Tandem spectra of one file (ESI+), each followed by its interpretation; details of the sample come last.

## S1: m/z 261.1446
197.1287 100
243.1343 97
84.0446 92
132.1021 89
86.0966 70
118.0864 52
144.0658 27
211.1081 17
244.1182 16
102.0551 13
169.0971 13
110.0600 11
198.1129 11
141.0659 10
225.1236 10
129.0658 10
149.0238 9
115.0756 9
[M+H]+ of C11H20N2O5; a weak lead is Glu-Leu, CC(C)CC(NC(=O)C(N)CCC(=O)O)C(=O)O or something close to it. (p = 0.52). Eluted at 1.9 min.
Peaks:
  m/z 84.0446 C4H6NO+
  m/z 86.0966 C5H12N+
  m/z 102.0551 C4H8NO2+
  m/z 110.0600 C6H8NO+
  m/z 115.0756 C6H11O2+
  m/z 118.0864 C5H12NO2+
  m/z 129.0658 C5H9N2O2+
  m/z 132.1021 C6H14NO2+
  m/z 141.0659 C6H9N2O2+
  m/z 144.0658 C6H10NO3+
  m/z 169.0971 C8H13N2O2+ (loss of C3H8O3)
  m/z 197.1287 C10H17N2O2+ (loss of CH2O2 + H2O)
  m/z 198.1129 C10H16NO3+ (loss of CH5NO2)
  m/z 211.1081 C10H15N2O3+ (loss of CH6O2)
  m/z 225.1236 C11H17N2O3+ (loss of 2 H2O)
  m/z 243.1343 C11H19N2O4+ (loss of H2O)
  m/z 244.1182 C11H18NO5+ (loss of NH3)
Ranked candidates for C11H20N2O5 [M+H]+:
  Glu-Leu, CC(C)CC(NC(=O)C(N)CCC(=O)O)C(=O)O (52%)
  glutamylisoleucine, CCC(C)C(NC(=O)C(N)CCC(=O)O)C(=O)O (6%)
  something else (42%)

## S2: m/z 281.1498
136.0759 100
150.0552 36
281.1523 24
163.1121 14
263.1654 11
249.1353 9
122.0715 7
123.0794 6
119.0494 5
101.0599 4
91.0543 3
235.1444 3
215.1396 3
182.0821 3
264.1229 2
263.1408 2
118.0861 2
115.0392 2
[M+H]+ of C14H20N2O4; a weak lead is Tyrosyl-Valine, CC(C)C(NC(=O)C(N)Cc1ccc(O)cc1)C(=O)O or something close to it. (p = 0.54). Eluted at 1.7 min.
Peaks:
  m/z 101.0599 C5H9O2+
  m/z 119.0494 C8H7O+
  m/z 136.0759 C8H10NO+
  m/z 150.0552 C8H8NO2+
  m/z 163.1121 C11H15O+
  m/z 281.1523 C14H21N2O4+ (precursor)
Ranked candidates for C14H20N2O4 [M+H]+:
  Tyrosyl-Valine, CC(C)C(NC(=O)C(N)Cc1ccc(O)cc1)C(=O)O (20%)
  something else (80%)

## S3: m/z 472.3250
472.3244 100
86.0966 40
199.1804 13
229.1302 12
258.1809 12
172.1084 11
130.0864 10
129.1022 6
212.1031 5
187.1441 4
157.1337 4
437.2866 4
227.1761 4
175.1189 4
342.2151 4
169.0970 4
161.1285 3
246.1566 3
Small ions: 172.1084 C7H14N3O2+, 169.0970 C8H13N2O2+, 161.1285 C7H17N2O2+, 157.1337 C8H17N2O+, 130.0864 C6H12NO2+, 129.1022 C6H13N2O+, 86.0966 C5H12N+. Possible markers: 86.0966 (leucine or isoleucine immonium). Eluted at 2.3 min.

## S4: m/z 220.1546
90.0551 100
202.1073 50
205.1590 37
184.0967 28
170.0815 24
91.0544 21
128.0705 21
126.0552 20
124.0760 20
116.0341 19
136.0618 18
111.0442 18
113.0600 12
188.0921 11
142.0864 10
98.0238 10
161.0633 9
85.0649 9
Ion formula probably C10H22NO4+. Eluted at 1.7 min.

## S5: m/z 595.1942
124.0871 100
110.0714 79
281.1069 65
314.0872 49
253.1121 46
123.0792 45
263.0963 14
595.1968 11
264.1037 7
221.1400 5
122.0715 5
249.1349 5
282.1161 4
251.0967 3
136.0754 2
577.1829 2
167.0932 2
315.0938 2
Small ions: 124.0871 C6H10N3+, 110.0714 C5H8N3+. Possible markers: 110.0714 (histidine immonium). Eluted at 2.1 min.

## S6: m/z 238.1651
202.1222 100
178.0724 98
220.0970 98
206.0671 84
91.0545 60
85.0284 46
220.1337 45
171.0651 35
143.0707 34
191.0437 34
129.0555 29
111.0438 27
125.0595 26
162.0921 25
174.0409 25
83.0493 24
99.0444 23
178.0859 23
Ion formula probably C10H24NO5+. This ion alone may not settle the call. Eluted at 1.8 min.

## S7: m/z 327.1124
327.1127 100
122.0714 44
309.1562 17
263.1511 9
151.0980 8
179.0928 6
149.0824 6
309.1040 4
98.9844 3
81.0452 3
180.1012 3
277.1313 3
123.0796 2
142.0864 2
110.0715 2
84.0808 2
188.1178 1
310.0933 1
Small ions: 151.0980 C7H11N4+, 149.0824 C7H9N4+, 122.0714 C6H8N3+, 81.0452 C4H5N2+. Eluted at 2.2 min.

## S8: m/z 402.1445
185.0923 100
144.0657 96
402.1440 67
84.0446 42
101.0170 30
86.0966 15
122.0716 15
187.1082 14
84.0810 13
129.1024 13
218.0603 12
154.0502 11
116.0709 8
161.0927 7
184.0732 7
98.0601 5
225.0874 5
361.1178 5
Small ions: 161.0927 C6H13N2O3+, 154.0502 C7H8NO3+, 144.0657 C6H10NO3+, 129.1024 C6H13N2O+, 122.0716 C6H8N3+, 116.0709 C5H10NO2+, 98.0601 C5H8NO+, 86.0966 C5H12N+, 84.0810 C5H10N+, 84.0446 C4H6NO+. Possible markers: 84.0446 (glutamate or glutamine fragment). Ranked ion formulas (unconfirmed): C15H24N5O6S+ (score 0.17, explains 100%); C23H20N3O4+ (score 0.10, explains 90%). Eluted at 2.2 min.

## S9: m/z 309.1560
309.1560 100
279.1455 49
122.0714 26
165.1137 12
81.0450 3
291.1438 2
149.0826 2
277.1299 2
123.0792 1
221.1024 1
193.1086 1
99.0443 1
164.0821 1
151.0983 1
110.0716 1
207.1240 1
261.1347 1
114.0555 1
Ion formula probably C14H21N4O4+. (p = 0.85). Eluted at 2.0 min.
Peaks:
  m/z 81.0450 C4H5N2+
  m/z 122.0714 C6H8N3+
  m/z 165.1137 C8H13N4+
  m/z 279.1455 C13H19N4O3+ (loss of CH2O)
  m/z 309.1560 C14H21N4O4+ (precursor)

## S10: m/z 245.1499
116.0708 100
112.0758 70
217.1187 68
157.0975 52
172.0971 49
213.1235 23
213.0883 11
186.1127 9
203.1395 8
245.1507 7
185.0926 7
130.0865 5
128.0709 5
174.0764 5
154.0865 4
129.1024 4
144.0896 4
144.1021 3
Likely formula C11H20N2O4 ([M+H]+, ion C11H21N2O4+). (p = 0.85). Eluted at 2.3 min.
Peaks:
  m/z 112.0758 C6H10NO+
  m/z 116.0708 C5H10NO2+
  m/z 128.0709 C6H10NO2+
  m/z 129.1024 C6H13N2O+
  m/z 130.0865 C6H12NO2+
  m/z 154.0865 C8H12NO2+ (loss of C3H9NO2)
  m/z 157.0975 C7H13N2O2+ (loss of C4H8O2)
  m/z 172.0971 C8H14NO3+ (loss of C3H7NO)
  m/z 174.0764 C7H12NO4+ (loss of C4H9N)
  m/z 185.0926 C8H13N2O3+ (loss of C3H8O)
  m/z 186.1127 C9H16NO3+ (loss of C2H5NO)
  m/z 203.1395 C9H19N2O3+ (loss of C2H2O)
  m/z 213.1235 C10H17N2O3+ (loss of CH4O)
  m/z 217.1187 C9H17N2O4+ (loss of C2H4)
  m/z 245.1507 C11H21N2O4+ (precursor)

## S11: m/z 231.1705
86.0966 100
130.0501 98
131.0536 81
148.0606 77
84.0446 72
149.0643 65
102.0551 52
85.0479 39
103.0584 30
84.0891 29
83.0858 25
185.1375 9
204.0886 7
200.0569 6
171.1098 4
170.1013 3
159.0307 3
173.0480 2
Likely formula C11H22N2O3 ([M+H]+, ion C11H23N2O3+). (p = 0.87). Eluted at 1.8 min.
Peaks:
  m/z 83.0858 C6H11+
  m/z 84.0446 C4H6NO+
  m/z 86.0966 C5H12N+
  m/z 102.0551 C4H8NO2+
  m/z 130.0501 C5H8NO3+

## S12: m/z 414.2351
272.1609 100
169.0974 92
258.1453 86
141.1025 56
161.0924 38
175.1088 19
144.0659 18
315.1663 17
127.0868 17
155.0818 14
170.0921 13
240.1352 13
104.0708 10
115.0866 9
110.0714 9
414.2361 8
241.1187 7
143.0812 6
Ion formula probably C18H32N5O6+. (p = 0.65). Eluted at 1.9 min.
Peaks:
  m/z 104.0708 C4H10NO2+
  m/z 110.0714 C5H8N3+
  m/z 115.0866 C5H11N2O+
  m/z 127.0868 C6H11N2O+
  m/z 141.1025 C7H13N2O+
  m/z 143.0812 C6H11N2O2+
  m/z 144.0659 C6H10NO3+
  m/z 155.0818 C7H11N2O2+
  m/z 161.0924 C6H13N2O3+
  m/z 169.0974 C8H13N2O2+
  m/z 170.0921 C7H12N3O2+
  m/z 175.1088 C7H15N2O3+
  m/z 240.1352 C11H18N3O3+
  m/z 241.1187 C11H17N2O4+
  m/z 258.1453 C11H20N3O4+
  m/z 272.1609 C12H22N3O4+
  m/z 315.1663 C13H23N4O5+ (loss of C5H9NO)
  m/z 414.2361 C18H32N5O6+ (precursor)

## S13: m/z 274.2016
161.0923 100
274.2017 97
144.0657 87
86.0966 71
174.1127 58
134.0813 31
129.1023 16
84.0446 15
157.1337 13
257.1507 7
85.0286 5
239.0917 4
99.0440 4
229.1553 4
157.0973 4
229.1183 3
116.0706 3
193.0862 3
Ion formula probably C14H28NO4+. This spectrum alone may not be enough to confirm it. (p = 0.64). Eluted at 2.1 min.
Peaks:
  m/z 84.0446 C4H6NO+
  m/z 85.0286 C4H5O2+
  m/z 86.0966 C5H12N+
  m/z 134.0813 C5H12NO3+
  m/z 144.0657 C6H10NO3+
  m/z 174.1127 C8H16NO3+
  m/z 274.2017 C14H28NO4+ (precursor)

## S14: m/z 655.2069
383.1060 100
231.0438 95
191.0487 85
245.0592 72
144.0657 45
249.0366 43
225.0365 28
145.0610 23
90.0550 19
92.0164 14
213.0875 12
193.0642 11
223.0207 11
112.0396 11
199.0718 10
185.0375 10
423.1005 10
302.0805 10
Small ions: 145.0610 C5H9N2O3+, 144.0657 C6H10NO3+, 112.0396 C5H6NO2+, 90.0550 C3H8NO2+. Ranked ion formulas (unconfirmed): C31H35N4O10S+ (score 0.26, explains 94%). Eluted at 1.9 min.

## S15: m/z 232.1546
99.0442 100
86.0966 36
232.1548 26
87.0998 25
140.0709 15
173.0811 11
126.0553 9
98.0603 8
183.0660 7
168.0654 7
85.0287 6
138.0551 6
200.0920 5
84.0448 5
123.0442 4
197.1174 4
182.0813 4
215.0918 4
Ion formula C11H22NO4+; adduct and structure open. This scan alone may not settle the call. (p = 0.97). Eluted at 2.0 min.
Peaks:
  m/z 84.0448 C4H6NO+
  m/z 85.0287 C4H5O2+
  m/z 86.0966 C5H12N+
  m/z 98.0603 C5H8NO+
  m/z 99.0442 C5H7O2+
  m/z 123.0442 C7H7O2+
  m/z 126.0553 C6H8NO2+
  m/z 173.0811 C8H13O4+ (loss of C3H9N)
  m/z 197.1174 C11H17O3+ (loss of H2O + NH3)
  m/z 232.1548 C11H22NO4+ (precursor)

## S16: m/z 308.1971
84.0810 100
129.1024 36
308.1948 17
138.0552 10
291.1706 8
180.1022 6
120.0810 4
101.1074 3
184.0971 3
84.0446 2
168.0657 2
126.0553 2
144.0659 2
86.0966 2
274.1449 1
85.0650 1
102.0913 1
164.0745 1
[M+H]+ of C16H25N3O3; a weak lead is COC(=O)C(Cc1ccccc1)NC(=O)C(N)CCCCN or something close to it. Class: Carboxylic acids and derivatives. (p = 0.68). Eluted at 2.1 min.
Peaks:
  m/z 84.0810 C5H10N+
  m/z 129.1024 C6H13N2O+
  m/z 138.0552 C7H8NO2+
  m/z 180.1022 C10H14NO2+
  m/z 291.1706 C16H23N2O3+ (loss of NH3)
  m/z 308.1948 C16H26N3O3+ (precursor)
Ranked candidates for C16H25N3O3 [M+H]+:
  COC(=O)C(Cc1ccccc1)NC(=O)C(N)CCCCN (68%)
  2-[[(2R)-2,6-diaminohexanoyl]amino]-4-phenylbutanoic acid, NCCCCC(N)C(=O)NC(CCc1ccccc1)C(=O)O (4%)
  something else (28%)

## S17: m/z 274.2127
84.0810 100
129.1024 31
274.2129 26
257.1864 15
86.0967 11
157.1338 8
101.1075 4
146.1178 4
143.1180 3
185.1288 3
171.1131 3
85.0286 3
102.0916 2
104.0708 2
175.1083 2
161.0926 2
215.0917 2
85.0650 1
[M+H]+ of C13H27N3O3; a weak lead is 6-amino-2-[[(2S)-2-aminoheptanoyl]amino]hexanoic acid, CCCCCC(N)C(=O)NC(CCCCN)C(=O)O or something close to it. (p = 0.51). Eluted at 1.5 min.
Peaks:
  m/z 84.0810 C5H10N+
  m/z 86.0967 C5H12N+
  m/z 129.1024 C6H13N2O+
  m/z 157.1338 C8H17N2O+
  m/z 257.1864 C13H25N2O3+ (loss of NH3)
  m/z 274.2129 C13H28N3O3+ (precursor)

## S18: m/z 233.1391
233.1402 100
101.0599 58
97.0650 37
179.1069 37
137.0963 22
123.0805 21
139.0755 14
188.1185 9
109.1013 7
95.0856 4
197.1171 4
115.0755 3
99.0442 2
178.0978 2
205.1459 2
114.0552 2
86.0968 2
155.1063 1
Mass differences fit 3 H2O to 179.1069. Ranked ion formulas (unconfirmed): C11H21O5+ (score 0.64, explains 81%). The first would be C11H20O5 as [M+H]+. If C11H21O5+: fragment formulas: 197.1171 C11H17O3+, 179.1069 C11H15O2+, 139.0755 C8H11O2+, 137.0963 C9H13O+, 115.0755 C6H11O2+, 109.1013 C8H13+, 101.0599 C5H9O2+, 97.0650 C6H9O+, 95.0856 C7H11+. Eluted at 2.3 min.

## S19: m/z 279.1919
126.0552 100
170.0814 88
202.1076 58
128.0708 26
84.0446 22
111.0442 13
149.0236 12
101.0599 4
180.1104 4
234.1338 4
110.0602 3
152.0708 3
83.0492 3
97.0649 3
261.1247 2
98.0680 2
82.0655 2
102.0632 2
Ranked ion formulas (unconfirmed): C12H27N2O5+ (score 0.15, explains 77%). Eluted at 2.2 min.

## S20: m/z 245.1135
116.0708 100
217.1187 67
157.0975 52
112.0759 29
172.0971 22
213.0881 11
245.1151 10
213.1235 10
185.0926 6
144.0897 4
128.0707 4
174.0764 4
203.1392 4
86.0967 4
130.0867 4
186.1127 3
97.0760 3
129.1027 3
Likely formula C10H16N2O5 ([M+H]+, ion C10H17N2O5+). (p = 0.73). Eluted at 2.1 min.
Peaks:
  m/z 112.0759 C6H10NO+
  m/z 116.0708 C5H10NO2+
  m/z 128.0707 C6H10NO2+
  m/z 157.0975 C7H13N2O2+ (loss of C3H4O3)
  m/z 172.0971 C8H14NO3+ (loss of C2H3NO2)
  m/z 185.0926 C8H13N2O3+ (loss of C2H4O2)
  m/z 213.0881 C9H13N2O4+ (loss of CH4O)
  m/z 217.1187 C9H17N2O4+ (loss of CO)
  m/z 245.1151 C10H17N2O5+ (precursor)

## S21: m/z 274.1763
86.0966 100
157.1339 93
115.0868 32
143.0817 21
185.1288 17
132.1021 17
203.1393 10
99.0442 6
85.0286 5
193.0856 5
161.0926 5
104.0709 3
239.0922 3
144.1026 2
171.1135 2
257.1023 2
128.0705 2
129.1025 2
Likely formula C12H23N3O4 ([M+H]+, ion C12H24N3O4+). (p = 0.94). Eluted at 2.3 min.
Peaks:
  m/z 85.0286 C4H5O2+
  m/z 86.0966 C5H12N+
  m/z 99.0442 C5H7O2+
  m/z 115.0868 C5H11N2O+
  m/z 132.1021 C6H14NO2+
  m/z 143.0817 C6H11N2O2+
  m/z 157.1339 C8H17N2O+
  m/z 161.0926 C6H13N2O3+
  m/z 185.1288 C9H17N2O2+ (loss of C3H7NO2)
  m/z 203.1393 C9H19N2O3+ (loss of C3H5NO)
Ranked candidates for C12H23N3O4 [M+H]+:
  Ile-Ala-Ala, CCC(C)C(N)C(=O)NC(C)C(=O)NC(C)C(=O)O (13%)
  Leu-Ala-Ala, CC(C)CC(N)C(=O)NC(C)C(=O)NC(C)C(=O)O (7%)
  Ala-Ile-Ala, CCC(C)C(NC(=O)C(C)N)C(=O)NC(C)C(=O)O (5%)
  Ala-Leu-Ala, CC(C)CC(NC(=O)C(C)N)C(=O)NC(C)C(=O)O (3%)
  something else (72%)

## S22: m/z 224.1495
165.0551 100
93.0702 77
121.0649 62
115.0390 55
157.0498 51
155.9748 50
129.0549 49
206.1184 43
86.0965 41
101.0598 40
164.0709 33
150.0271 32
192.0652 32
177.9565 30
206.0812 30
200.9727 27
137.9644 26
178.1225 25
Small ions: 86.0965 C5H12N+. Possible markers: 86.0965 (leucine or isoleucine immonium). Eluted at 2.0 min.

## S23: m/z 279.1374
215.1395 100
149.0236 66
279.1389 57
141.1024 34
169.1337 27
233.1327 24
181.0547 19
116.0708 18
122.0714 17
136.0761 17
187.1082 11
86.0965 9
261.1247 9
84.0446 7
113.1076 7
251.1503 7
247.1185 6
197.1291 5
Likely formula C11H22N2O4S ([M+H]+, ion C11H23N2O4S+). This scan alone may not settle the call. (p = 0.83). Eluted at 1.7 min.
Peaks:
  m/z 84.0446 C4H6NO+
  m/z 86.0965 C5H12N+
  m/z 113.1076 C6H13N2+
  m/z 116.0708 C5H10NO2+
  m/z 136.0761 C8H10NO+
  m/z 141.1024 C7H13N2O+
  m/z 149.0236 C8H5O3+
  m/z 169.1337 C9H17N2O+
  m/z 187.1082 C8H15N2O3+ (loss of C3H8OS)
  m/z 197.1291 C10H17N2O2+ (loss of CH6O2S)
  m/z 215.1395 C10H19N2O3+ (loss of CH4OS)
  m/z 233.1327 C10H21N2O2S+ (loss of CH2O2)
  m/z 279.1389 C11H23N2O4S+ (precursor)

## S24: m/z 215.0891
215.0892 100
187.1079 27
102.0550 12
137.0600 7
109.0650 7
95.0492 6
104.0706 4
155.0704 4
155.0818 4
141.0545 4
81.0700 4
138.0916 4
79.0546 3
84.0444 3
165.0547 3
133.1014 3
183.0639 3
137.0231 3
Ion formula probably C8H16NaO5+. This spectrum alone may not be enough to confirm it. Eluted at 1.8 min.

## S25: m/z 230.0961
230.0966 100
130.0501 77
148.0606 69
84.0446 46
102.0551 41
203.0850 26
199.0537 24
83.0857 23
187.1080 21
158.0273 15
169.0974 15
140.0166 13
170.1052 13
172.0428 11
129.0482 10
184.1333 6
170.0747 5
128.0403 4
Mass differences fit HCN to 203.0850, CH5N to 199.0537. Small ions: 169.0974 C8H13N2O2+, 102.0551 C4H8NO2+, 84.0446 C4H6NO+, 83.0857 C6H11+. Possible markers: 84.0446 (glutamate or glutamine fragment). Eluted at 1.9 min.

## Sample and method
Species: Pseudo-nitzschia cuspidata
Acquired on: Q Exactive
Method: Q Exactive
Treatment: jasmonic acid
Dataset: 220420 PcuspJA EnvMetabOrbi
